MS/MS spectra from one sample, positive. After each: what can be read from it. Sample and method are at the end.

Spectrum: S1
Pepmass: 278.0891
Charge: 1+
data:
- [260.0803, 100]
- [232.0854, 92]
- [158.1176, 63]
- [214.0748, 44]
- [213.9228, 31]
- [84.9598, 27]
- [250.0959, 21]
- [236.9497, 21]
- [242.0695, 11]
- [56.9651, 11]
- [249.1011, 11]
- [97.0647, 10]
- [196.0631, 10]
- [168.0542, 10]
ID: Reads as metal adduct ion. Estimated probability 0.51. Eluted at 1.9 min.

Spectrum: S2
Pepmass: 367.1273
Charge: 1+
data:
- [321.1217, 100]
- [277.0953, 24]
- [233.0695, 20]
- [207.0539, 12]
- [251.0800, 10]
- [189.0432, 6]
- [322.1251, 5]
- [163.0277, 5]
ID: Precursor loses CH2O2 to 321.1217. Ranked ion formulas (unconfirmed): C12H23N4O7S+ (score 0.16, explains 94%). Eluted at 1.5 min.

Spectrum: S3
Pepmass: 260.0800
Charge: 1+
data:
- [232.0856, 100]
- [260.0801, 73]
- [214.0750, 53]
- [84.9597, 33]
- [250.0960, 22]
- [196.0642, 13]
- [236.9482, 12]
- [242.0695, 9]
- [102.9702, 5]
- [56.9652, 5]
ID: Probably not a sample metabolite as such: calcium adduct ion, CaC9H18NO5+. Estimated probability 0.53. Eluted at 1.7 min.

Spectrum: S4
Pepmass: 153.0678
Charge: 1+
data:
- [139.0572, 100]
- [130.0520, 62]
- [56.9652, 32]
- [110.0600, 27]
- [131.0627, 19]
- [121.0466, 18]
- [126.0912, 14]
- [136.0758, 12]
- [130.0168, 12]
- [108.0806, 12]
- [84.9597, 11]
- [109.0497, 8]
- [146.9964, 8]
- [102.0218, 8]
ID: By mass alone: 110.0600 C6H8NO+. Eluted at 1.6 min.

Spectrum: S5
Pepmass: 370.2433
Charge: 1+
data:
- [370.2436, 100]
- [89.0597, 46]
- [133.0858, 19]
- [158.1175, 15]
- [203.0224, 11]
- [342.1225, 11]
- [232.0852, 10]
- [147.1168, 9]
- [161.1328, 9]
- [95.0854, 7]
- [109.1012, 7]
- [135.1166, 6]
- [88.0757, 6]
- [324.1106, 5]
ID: Tentative composition C16H36NO8+. Estimated probability 0.50. Eluted at 1.9 min.
Peak assignments: m/z 370.2436 precursor | m/z 161.1328 C12H17+ | m/z 158.1175 C8H16NO2+ | m/z 147.1168 C11H15+ | m/z 135.1166 C10H15+ | m/z 109.1012 C8H13+ | m/z 95.0854 C7H11+ | m/z 89.0597 C4H9O2+ | m/z 88.0757 C4H10NO+
Chance of each structure: NCCOCCOCCOCCOCCOCCOCCOCCO as [M+H]+ 11% | 1,4,7,10,13,16,19,22-octaoxacyclotetracosane, C1COCCOCCOCCOCCOCCOCCOCCO1 as [M+NH4]+ 4% | OCCOCCOCCOCCNCCOCCOCCOCCO as [M+H]+ 4% | other 81%

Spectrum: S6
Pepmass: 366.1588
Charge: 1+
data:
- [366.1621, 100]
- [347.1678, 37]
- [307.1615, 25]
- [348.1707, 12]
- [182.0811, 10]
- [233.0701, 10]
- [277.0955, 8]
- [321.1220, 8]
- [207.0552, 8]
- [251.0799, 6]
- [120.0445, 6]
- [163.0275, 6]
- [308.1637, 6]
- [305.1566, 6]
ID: Not annotated. Eluted at 2.0 min.

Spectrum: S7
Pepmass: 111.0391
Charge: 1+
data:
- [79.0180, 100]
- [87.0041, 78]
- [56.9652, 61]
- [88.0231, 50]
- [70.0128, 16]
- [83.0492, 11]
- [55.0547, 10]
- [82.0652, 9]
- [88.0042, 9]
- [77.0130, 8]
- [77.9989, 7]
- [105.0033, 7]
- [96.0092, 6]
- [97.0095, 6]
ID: No confident match or formula. Eluted at 1.9 min.

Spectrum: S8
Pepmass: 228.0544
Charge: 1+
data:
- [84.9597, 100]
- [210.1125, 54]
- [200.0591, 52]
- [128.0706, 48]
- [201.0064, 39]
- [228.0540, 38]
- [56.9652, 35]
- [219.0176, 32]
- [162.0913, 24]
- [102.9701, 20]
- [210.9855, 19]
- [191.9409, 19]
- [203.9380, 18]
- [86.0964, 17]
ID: Precursor loses CO to 200.0591. By mass alone: 86.0964 C5H12N+. Possible markers: 86.0964 (leucine or isoleucine immonium). Eluted at 1.6 min.

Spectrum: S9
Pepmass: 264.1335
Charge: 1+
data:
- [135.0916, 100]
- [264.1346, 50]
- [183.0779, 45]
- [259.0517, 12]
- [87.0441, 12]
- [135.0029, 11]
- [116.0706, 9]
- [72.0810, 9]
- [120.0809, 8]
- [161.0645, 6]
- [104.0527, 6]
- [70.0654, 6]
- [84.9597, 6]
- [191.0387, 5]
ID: Precursor loses C5H7NO3 to 135.0916. By mass alone: 135.0916 C8H11N2+, 120.0809 C8H10N+, 116.0706 C5H10NO2+, 87.0441 C4H7O2+, 72.0810 C4H10N+, 70.0654 C4H8N+. Eluted at 2.0 min.

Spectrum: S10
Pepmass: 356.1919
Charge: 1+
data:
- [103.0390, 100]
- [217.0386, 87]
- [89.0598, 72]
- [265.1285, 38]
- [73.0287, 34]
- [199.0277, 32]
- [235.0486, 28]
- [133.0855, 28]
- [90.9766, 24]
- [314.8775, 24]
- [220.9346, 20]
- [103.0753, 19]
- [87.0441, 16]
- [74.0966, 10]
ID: Tentative composition C14H30NO9+. Estimated probability 0.66. Eluted at 1.6 min.
Peak assignments: m/z 265.1285 C11H21O7+ (C3H9NO2 lost) | m/z 103.0753 C5H11O2+ | m/z 103.0390 C4H7O3+ | m/z 89.0598 C4H9O2+ | m/z 87.0441 C4H7O2+ | m/z 73.0287 C3H5O2+
Chance of each structure for C14H26O9 [M+NH4]+: CCOC(=O)COCCOCCOCCOCCOCC(=O)O 41% | other 59%

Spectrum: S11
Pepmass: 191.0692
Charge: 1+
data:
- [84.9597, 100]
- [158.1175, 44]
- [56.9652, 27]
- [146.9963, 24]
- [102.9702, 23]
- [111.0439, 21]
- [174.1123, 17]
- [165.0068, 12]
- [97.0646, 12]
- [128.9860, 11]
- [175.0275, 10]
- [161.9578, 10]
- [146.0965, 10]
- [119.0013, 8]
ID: Unknown. Eluted at 1.7 min.

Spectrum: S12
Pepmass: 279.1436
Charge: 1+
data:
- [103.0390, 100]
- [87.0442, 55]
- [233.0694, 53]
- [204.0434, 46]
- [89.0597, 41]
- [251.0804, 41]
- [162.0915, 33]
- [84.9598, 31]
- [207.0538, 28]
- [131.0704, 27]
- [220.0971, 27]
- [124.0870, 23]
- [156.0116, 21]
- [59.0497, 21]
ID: By mass alone: 131.0704 C6H11O3+, 103.0390 C4H7O3+, 89.0597 C4H9O2+, 87.0442 C4H7O2+, 59.0497 C3H7O+. Possible markers: 89.0597 (polyethylene glycol unit). Eluted at 1.6 min.

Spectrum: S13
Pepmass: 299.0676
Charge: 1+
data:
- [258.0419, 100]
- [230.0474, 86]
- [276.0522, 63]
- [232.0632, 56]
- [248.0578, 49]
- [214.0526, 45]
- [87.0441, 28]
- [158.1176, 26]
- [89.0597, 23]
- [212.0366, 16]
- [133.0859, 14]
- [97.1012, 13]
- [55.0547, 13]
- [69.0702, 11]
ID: By mass alone: 97.1012 C7H13+, 89.0597 C4H9O2+, 87.0441 C4H7O2+, 69.0702 C5H9+, 55.0547 C4H7+. Possible markers: 89.0597 (polyethylene glycol unit). Eluted at 1.8 min.

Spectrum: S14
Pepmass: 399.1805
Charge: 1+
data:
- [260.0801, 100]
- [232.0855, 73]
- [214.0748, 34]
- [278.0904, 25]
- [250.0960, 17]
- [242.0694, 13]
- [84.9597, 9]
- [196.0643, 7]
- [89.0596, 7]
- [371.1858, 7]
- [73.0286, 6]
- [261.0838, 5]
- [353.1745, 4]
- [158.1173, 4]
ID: By mass alone: 89.0596 C4H9O2+, 73.0286 C3H5O2+. Eluted at 1.7 min.

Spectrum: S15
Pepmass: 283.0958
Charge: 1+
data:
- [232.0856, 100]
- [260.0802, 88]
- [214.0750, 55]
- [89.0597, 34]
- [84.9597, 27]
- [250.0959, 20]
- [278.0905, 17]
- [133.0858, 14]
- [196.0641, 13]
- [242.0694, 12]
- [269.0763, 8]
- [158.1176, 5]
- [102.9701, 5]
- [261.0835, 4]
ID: By mass alone: 89.0597 C4H9O2+. Possible markers: 89.0597 (polyethylene glycol unit). Eluted at 1.7 min.

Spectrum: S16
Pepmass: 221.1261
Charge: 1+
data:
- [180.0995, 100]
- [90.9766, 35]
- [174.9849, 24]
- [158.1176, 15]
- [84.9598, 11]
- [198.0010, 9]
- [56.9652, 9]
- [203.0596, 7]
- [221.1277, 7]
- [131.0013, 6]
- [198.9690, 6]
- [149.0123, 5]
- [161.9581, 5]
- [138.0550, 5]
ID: Tentative composition C10H18N2NaO2+. Another ion of the same compound would help confirm this. Estimated probability 0.73. Eluted at 1.7 min.
Peak assignments: m/z 221.1277 precursor | m/z 180.0995 C8H15NNaO2+ (C2H3N lost) | m/z 158.1176 C8H16NO2+ (C2H2NNa lost) | m/z 138.0550 C7H8NO2+ (C3H10NNa lost)

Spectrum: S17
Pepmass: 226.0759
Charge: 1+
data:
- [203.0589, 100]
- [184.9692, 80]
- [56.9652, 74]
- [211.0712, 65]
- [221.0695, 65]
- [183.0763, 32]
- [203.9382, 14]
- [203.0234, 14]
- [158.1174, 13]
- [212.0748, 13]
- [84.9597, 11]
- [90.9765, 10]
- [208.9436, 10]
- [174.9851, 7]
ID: No confident match or formula. Eluted at 1.7 min.

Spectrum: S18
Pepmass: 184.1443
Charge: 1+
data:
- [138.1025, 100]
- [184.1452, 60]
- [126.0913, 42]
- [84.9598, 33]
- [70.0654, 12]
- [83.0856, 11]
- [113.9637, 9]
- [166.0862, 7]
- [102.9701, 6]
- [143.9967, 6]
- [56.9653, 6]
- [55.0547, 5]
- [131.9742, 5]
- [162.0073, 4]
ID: Tentative composition C9H18N3O+. Estimated probability 0.63. Eluted at 1.6 min.
Peak assignments: m/z 184.1452 precursor | m/z 138.1025 C7H12N3+ (C2H6O lost) | m/z 126.0913 C7H12NO+ (C2H6N2 lost) | m/z 83.0856 C6H11+ | m/z 70.0654 C4H8N+ | m/z 55.0547 C4H7+

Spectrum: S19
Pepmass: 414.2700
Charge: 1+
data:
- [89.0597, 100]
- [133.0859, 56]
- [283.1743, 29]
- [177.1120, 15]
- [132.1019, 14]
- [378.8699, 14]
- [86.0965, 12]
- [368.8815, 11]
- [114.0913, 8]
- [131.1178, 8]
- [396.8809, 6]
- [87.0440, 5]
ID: Ranked ion formulas (unconfirmed): C18H40NO9+ (score 0.65, explains 74%). If C18H40NO9+: peaks explained: 283.1743 C12H27O7+, 177.1120 C8H17O4+, 89.0597 C4H9O2+, 87.0440 C4H7O2+. Eluted at 1.5 min.

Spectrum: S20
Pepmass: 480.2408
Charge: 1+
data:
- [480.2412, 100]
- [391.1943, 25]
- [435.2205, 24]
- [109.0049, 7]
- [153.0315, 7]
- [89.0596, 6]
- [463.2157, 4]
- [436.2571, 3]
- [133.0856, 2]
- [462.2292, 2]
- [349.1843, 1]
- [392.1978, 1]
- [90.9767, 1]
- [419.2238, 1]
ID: Likely formula C19H39NO11 ([M+Na]+, ion C19H39NNaO11+). Likely class: Carboxylic acids and derivatives. Another ion of the same compound would help confirm this. Estimated probability 0.73. Eluted at 2.0 min.
Peak assignments: m/z 480.2412 precursor | m/z 463.2157 C19H36NaO11+ (NH3 lost) | m/z 462.2292 C19H37NNaO10+ (H2O lost) | m/z 435.2205 C18H36NaO10+ (CH3NO lost) | m/z 419.2238 C18H36NaO9+ (CH3NO2 lost) | m/z 89.0596 C4H9O2+

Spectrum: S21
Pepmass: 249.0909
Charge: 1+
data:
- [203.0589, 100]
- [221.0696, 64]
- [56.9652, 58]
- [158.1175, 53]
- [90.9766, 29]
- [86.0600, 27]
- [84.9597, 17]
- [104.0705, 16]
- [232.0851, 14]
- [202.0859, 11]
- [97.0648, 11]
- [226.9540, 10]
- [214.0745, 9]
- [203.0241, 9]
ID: By mass alone: 158.1175 C8H16NO2+, 104.0705 C4H10NO2+, 97.0648 C6H9O+, 86.0600 C4H8NO+. Eluted at 1.8 min.

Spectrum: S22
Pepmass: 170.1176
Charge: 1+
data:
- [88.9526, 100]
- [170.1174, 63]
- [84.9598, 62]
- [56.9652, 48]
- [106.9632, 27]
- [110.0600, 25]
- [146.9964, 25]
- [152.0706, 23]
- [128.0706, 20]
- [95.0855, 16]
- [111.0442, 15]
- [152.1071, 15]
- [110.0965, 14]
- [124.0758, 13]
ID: Likely formula C9H15NO2 ([M+H]+, ion C9H16NO2+). Eluted at 1.9 min.

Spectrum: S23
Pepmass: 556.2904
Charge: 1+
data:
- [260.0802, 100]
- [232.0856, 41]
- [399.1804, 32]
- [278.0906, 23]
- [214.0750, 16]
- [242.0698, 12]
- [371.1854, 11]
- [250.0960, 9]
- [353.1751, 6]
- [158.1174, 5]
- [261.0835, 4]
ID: Ranked ion formulas (unconfirmed): C26H47NNaO8S+ (score 0.40, explains 97%). Eluted at 1.7 min.

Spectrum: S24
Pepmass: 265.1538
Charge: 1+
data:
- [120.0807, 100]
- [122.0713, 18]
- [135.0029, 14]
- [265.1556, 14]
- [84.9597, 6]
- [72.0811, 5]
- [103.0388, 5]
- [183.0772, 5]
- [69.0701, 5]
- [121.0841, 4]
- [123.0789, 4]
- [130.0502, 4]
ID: Likely Phenylalanylvaline, CC(C)C(NC(=O)C(N)Cc1ccccc1)C(=O)O or a close isomer (C14H20N2O3, [M+H]+). Likely class: Carboxylic acids and derivatives. Estimated probability 0.83. Eluted at 1.6 min.
Peak assignments: m/z 265.1556 precursor | m/z 183.0772 C8H11N2O3+ (C6H10 lost) | m/z 130.0502 C5H8NO3+ | m/z 120.0807 C8H10N+ | m/z 103.0388 C4H7O3+ | m/z 72.0811 C4H10N+ | m/z 69.0701 C5H9+
Chance of each structure for C14H20N2O3 [M+H]+: Phenylalanylvaline, CC(C)C(NC(=O)C(N)Cc1ccccc1)C(=O)O 83% | other 17%

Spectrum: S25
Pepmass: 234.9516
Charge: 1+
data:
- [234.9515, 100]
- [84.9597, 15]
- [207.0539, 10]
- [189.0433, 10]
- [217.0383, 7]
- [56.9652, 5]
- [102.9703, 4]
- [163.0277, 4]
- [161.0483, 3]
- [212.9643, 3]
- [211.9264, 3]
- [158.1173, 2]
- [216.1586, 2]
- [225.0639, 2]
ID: Unassigned. Eluted at 1.7 min.

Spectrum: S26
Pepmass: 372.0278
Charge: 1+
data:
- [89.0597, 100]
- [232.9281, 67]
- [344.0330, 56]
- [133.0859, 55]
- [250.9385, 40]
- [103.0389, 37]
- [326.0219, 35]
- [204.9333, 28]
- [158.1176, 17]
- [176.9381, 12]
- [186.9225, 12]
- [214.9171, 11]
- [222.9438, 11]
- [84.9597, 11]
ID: Precursor loses CO to 344.0330, CH2O2 to 326.0219. By mass alone: 158.1176 C8H16NO2+, 103.0389 C4H7O3+, 89.0597 C4H9O2+. Possible markers: 89.0597 (polyethylene glycol unit). Eluted at 1.8 min.

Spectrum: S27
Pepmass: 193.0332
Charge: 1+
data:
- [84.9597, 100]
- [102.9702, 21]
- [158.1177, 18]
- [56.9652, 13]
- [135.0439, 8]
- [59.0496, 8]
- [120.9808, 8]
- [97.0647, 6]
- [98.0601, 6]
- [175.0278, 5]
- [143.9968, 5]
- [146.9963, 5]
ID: By mass alone: 59.0496 C3H7O+. Eluted at 1.8 min.

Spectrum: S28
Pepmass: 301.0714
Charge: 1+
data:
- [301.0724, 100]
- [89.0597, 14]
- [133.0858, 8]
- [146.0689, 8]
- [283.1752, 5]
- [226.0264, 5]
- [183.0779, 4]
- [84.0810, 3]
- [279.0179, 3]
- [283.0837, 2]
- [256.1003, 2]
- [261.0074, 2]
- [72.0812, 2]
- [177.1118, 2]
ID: Likely Sulfisomidine, Cc1cc(NS(=O)(=O)c2ccc(N)cc2)nc(C)n1 (C12H14N4O2S, [M+Na]+). Likely class: Benzene and substituted derivatives. Estimated probability 0.77. Eluted at 2.2 min.
Peak assignments: m/z 301.0724 precursor | m/z 146.0689 C6H9N3Na+ | m/z 84.0810 C5H10N+ | m/z 72.0812 C4H10N+
Chance of each structure for C12H14N4O2S [M+Na]+: Sulfisomidine, Cc1cc(NS(=O)(=O)c2ccc(N)cc2)nc(C)n1 77% | other 23%

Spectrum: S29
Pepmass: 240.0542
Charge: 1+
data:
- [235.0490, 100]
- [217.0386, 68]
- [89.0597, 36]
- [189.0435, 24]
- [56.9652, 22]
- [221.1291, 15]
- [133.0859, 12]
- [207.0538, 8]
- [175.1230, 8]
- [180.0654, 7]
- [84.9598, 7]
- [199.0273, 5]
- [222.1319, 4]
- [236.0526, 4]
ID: Reads as metal adduct ion. Estimated probability 0.52. Eluted at 2.2 min.

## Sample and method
Sample origin: Homo sapiens
Instrument: Q Exactive
Study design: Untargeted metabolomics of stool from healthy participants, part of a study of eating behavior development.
Method: C18 RP-UHPLC, Q Exactive, positive mode
Clinical group: healthy
Extract: ethanol-water (9:1)
Material: stool
Title: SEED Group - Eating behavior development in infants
Tags: Metabolomics
Repository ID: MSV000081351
